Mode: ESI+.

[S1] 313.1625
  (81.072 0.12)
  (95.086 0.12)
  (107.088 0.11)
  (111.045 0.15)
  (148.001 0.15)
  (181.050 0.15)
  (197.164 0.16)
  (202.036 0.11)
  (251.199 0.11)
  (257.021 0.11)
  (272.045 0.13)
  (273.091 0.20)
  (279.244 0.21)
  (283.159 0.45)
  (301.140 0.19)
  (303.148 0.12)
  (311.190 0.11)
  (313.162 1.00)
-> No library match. Formula: undetermined. Fragments with one fitting formula: 95.086 C7H11+. Observed at 463 s.

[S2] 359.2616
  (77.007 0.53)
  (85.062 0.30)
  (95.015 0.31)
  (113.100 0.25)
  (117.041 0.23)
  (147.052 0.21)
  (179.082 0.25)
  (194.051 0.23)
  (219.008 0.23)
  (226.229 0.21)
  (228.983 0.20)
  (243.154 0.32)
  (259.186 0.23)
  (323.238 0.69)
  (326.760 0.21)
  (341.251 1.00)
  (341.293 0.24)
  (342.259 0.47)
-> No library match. Formula: undetermined. Neutral losses: H2O to 341.251. Observed at 467 s.

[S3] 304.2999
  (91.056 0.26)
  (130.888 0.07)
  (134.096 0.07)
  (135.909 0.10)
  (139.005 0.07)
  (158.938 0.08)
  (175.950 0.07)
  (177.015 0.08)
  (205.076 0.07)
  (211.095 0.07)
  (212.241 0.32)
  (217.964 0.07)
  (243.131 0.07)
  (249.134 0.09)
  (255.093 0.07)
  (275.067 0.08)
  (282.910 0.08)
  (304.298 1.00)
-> Best ion formula, uncertain: C21H38N+. Observed at 468 s.

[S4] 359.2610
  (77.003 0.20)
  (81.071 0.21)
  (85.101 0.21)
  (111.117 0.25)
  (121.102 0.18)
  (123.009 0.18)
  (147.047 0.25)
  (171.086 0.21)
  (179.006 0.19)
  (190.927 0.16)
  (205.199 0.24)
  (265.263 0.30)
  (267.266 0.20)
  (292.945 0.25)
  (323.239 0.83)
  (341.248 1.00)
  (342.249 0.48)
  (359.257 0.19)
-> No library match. Formula: undetermined. Neutral losses: 2 H2O to 323.239. Fragments with one fitting formula: 121.102 C9H13+, 111.117 C8H15+, 85.101 C6H13+, 81.071 C6H9+. Observed at 471 s.

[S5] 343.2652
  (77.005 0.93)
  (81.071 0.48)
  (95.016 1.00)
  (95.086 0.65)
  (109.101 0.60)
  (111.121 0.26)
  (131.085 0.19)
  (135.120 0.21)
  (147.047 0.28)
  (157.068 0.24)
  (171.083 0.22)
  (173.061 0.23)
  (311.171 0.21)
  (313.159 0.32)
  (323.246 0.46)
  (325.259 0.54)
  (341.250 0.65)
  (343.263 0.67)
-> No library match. Formula candidates: C20H39O2S+ (score 0.14, explains 52%). Fragments with one fitting formula: 131.085 C10H11+, 109.101 C8H13+, 95.086 C7H11+. Observed at 474 s.

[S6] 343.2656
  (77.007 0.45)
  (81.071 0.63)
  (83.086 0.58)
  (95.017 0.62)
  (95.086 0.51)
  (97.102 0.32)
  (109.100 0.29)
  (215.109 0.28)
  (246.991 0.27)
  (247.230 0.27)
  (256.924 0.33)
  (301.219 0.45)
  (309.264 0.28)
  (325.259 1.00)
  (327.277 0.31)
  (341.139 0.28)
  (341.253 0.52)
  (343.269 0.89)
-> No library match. Formula: undetermined. Neutral losses: C3H6 to 301.219. Fragments with one fitting formula: 97.102 C7H13+, 95.086 C7H11+, 83.086 C6H11+. Observed at 475 s.

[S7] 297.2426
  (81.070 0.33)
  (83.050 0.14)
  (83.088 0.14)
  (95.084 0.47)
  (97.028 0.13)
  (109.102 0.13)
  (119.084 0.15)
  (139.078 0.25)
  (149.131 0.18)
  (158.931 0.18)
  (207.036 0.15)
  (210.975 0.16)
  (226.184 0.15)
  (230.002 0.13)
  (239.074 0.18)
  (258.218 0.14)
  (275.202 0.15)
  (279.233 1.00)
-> Ion formula C18H33O3+; adduct and structure open. Observed at 478 s.

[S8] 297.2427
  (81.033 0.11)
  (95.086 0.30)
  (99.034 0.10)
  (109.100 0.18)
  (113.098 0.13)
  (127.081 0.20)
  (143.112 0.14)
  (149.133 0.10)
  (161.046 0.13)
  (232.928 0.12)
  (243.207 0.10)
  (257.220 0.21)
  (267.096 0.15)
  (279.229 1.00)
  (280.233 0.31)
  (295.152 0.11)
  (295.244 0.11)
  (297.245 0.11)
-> Ion formula C18H33O3+; adduct and structure open. Observed at 479 s.

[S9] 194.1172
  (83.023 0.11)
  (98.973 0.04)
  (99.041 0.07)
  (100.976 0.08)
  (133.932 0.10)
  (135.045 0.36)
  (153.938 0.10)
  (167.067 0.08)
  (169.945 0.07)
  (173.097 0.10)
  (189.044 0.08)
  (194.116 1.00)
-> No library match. Formula: undetermined. Neutral losses: C3H9N to 135.045. Observed at 479 s.

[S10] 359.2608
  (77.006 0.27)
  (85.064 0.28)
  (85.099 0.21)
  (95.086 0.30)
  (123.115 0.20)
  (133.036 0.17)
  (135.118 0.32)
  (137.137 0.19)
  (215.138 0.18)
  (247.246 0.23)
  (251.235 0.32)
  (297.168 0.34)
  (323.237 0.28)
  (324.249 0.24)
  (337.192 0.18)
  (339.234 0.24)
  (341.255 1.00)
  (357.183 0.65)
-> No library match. Formula: undetermined. Fragments with one fitting formula: 95.086 C7H11+. Observed at 479 s.

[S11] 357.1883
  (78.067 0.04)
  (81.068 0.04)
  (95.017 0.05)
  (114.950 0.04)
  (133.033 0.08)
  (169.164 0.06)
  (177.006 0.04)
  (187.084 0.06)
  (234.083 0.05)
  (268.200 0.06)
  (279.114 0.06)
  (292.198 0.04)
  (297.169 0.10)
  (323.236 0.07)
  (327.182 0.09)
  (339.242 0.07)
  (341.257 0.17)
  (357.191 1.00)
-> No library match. Formula: undetermined. Observed at 481 s.

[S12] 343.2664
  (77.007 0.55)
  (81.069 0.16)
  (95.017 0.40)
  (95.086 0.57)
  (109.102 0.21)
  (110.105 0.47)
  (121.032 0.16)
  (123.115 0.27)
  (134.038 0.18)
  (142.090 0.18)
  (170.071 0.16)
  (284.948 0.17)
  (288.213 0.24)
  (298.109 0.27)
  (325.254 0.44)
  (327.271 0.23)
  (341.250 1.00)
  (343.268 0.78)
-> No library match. Formula: undetermined. Fragments with one fitting formula: 95.086 C7H11+, 81.069 C6H9+. Observed at 481 s.

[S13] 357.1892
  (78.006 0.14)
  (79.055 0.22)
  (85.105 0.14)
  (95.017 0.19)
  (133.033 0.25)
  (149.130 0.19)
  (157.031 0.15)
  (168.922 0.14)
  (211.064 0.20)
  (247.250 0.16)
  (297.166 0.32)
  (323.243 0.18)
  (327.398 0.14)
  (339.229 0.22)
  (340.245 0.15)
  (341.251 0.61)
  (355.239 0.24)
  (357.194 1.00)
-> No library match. Formula: undetermined. Fragments with one fitting formula: 79.055 C6H7+. Observed at 482 s.

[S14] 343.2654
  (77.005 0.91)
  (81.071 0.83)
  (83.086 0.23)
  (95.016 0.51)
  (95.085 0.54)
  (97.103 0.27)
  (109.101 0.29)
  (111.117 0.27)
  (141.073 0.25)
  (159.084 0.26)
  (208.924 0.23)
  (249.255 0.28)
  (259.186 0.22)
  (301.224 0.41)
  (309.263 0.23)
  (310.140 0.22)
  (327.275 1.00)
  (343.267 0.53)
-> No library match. Formula: undetermined. Fragments with one fitting formula: 111.117 C8H15+, 109.101 C8H13+, 95.085 C7H11+, 83.086 C6H11+. Observed at 482 s.

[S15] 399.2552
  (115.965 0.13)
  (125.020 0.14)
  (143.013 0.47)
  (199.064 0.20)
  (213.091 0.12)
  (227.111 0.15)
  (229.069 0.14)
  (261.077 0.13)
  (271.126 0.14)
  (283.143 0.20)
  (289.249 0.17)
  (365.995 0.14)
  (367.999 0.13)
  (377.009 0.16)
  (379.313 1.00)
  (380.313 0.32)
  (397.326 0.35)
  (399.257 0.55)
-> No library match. Formula: undetermined. Observed at 483 s.

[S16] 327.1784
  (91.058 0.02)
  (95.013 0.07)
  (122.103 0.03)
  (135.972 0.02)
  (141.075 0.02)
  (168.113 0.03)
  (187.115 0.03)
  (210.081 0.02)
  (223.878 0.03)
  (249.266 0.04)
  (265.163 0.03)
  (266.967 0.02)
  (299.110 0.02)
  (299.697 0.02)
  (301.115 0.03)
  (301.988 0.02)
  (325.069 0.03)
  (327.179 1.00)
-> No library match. Formula: undetermined. Fragments with one fitting formula: 168.113 C8H14N3O+, 95.013 C5H3O2+. Observed at 483 s.

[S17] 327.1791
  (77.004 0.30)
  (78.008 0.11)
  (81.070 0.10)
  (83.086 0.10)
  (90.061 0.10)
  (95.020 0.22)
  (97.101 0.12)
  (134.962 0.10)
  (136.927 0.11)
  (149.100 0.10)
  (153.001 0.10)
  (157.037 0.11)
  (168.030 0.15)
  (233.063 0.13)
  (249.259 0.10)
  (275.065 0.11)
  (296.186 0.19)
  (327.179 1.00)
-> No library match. Formula: undetermined. Fragments with one fitting formula: 97.101 C7H13+, 83.086 C6H11+, 81.070 C6H9+. Observed at 485 s.

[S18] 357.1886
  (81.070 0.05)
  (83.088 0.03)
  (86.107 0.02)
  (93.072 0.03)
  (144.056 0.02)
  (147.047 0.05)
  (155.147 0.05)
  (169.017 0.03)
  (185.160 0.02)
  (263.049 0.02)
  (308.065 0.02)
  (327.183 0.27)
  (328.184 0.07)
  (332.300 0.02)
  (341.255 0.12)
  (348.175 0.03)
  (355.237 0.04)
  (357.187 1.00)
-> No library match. Formula: undetermined. Fragments with one fitting formula: 144.056 C8H6N3+, 81.070 C6H9+. Observed at 487 s.

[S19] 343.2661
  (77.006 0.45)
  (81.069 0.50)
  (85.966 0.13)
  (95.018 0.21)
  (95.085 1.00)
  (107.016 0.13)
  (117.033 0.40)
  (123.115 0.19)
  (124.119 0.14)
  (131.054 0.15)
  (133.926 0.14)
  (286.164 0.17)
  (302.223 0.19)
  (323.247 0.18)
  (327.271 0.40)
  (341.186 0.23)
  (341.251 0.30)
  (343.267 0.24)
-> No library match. Formula: undetermined. Fragments with one fitting formula: 95.085 C7H11+, 81.069 C6H9+. Observed at 487 s.

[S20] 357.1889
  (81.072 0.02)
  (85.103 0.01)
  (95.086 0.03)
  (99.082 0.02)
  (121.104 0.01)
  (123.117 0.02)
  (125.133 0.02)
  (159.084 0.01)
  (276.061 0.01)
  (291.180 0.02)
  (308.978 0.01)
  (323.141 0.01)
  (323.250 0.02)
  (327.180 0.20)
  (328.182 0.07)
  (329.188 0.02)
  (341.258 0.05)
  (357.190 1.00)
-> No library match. Formula: undetermined. Fragments with one fitting formula: 125.133 C9H17+, 123.117 C9H15+, 95.086 C7H11+. Observed at 488 s.

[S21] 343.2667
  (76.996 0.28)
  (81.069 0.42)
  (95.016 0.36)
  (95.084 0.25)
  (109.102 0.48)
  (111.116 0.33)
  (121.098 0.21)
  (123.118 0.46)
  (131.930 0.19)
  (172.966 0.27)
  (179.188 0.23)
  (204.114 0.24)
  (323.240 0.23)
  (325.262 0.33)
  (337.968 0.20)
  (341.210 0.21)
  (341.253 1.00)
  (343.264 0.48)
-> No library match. Formula: undetermined. Fragments with one fitting formula: 109.102 C8H13+, 81.069 C6H9+. Observed at 489 s.

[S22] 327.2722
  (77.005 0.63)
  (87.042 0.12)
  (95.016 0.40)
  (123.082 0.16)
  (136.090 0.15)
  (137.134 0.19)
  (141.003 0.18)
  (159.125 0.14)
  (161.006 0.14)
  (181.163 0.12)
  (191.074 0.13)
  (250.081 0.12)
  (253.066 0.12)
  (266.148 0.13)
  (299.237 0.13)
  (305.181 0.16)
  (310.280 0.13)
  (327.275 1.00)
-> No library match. Formula: undetermined. Observed at 489 s.

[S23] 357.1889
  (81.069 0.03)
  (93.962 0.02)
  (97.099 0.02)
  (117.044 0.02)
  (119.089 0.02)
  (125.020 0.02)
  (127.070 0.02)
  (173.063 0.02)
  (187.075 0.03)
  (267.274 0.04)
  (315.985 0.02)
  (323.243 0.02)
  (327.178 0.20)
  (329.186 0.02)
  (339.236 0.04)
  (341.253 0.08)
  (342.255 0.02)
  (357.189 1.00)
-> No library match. Formula: undetermined. Neutral losses: CH2O to 327.178. Fragments with one fitting formula: 117.044 C7H5N2+. Observed at 490 s.

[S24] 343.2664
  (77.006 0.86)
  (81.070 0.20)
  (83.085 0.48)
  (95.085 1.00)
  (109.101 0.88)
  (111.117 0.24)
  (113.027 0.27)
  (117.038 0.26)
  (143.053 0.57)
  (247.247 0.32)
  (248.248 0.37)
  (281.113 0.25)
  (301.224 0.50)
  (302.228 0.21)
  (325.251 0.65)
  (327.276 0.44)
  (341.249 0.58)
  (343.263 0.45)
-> Best ion formula, uncertain: C20H39O2S+. Observed at 490 s.

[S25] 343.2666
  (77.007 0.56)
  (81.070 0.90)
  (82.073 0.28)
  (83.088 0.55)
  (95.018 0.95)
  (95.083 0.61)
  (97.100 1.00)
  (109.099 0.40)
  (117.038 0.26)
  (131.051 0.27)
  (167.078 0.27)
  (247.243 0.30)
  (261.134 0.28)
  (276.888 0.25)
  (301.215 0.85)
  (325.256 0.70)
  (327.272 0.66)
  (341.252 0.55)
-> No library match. Formula: undetermined. Neutral losses: H2O to 325.256. Fragments with one fitting formula: 97.100 C7H13+, 81.070 C6H9+. Observed at 491 s.

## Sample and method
Instrument: maXis 4G
Run type: blank
Dataset: Nobel twin study blood plasma
